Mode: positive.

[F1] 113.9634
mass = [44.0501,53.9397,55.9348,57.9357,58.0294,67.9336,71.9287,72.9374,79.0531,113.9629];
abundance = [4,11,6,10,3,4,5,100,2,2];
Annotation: Reads as inorganic or metal-containing ion. Confidence 0.80.

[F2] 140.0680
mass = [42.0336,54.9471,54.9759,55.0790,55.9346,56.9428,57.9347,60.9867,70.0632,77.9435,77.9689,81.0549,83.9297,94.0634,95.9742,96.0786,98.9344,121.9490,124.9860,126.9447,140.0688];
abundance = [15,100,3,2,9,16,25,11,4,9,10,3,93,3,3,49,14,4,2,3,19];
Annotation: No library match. Formula: undetermined. Losses from the precursor: CO2 to 96.0786. Small ions: 42.0336 C2H4N+.

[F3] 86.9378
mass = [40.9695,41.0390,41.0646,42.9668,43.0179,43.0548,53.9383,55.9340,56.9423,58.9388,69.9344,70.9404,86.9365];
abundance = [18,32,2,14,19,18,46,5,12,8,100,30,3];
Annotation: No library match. Formula: undetermined.

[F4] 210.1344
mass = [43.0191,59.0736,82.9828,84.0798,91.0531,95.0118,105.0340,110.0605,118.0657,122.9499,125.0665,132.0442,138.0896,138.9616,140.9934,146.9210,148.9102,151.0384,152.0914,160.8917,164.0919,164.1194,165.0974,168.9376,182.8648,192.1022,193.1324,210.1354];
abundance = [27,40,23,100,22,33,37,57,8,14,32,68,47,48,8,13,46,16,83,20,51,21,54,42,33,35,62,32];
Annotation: [M+H]+ of C9H15N5O; best candidate, uncertain: minoxidil, N=c1nc(N2CCCCC2)cc(N)n1O.

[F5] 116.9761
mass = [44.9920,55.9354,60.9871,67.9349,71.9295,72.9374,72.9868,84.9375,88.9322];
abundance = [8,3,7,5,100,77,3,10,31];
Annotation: Reads as inorganic or metal-containing ion. Confidence 0.80.

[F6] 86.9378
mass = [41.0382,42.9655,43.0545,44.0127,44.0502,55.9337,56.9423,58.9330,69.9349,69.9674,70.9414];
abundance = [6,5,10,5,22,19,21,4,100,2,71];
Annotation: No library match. Formula: undetermined.

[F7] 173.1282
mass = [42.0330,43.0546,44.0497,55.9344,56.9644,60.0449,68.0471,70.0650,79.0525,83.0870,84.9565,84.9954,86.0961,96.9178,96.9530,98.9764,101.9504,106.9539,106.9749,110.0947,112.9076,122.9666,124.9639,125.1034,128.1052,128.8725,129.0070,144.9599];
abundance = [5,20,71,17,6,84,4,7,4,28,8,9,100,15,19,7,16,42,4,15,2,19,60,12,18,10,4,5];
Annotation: C8H17N2O2+; most likely C8H16N2O2 as [M+H]+. No structure assigned. Confidence 0.83.
Annotated peaks: 86.0961 C5H12N+; 70.0650 C4H8N+; 60.0449 C2H6NO+; 44.0497 C2H6N+; 43.0546 C3H7+; 42.0330 C2H4N+

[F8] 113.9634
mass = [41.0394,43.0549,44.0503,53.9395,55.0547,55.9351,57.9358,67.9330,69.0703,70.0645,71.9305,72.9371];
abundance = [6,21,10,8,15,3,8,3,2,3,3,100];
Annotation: Reads as inorganic or metal-containing ion. Confidence 0.80.

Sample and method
Organism: Homo sapiens
Instrument: 6545 Q-TOF LC/MS
Title: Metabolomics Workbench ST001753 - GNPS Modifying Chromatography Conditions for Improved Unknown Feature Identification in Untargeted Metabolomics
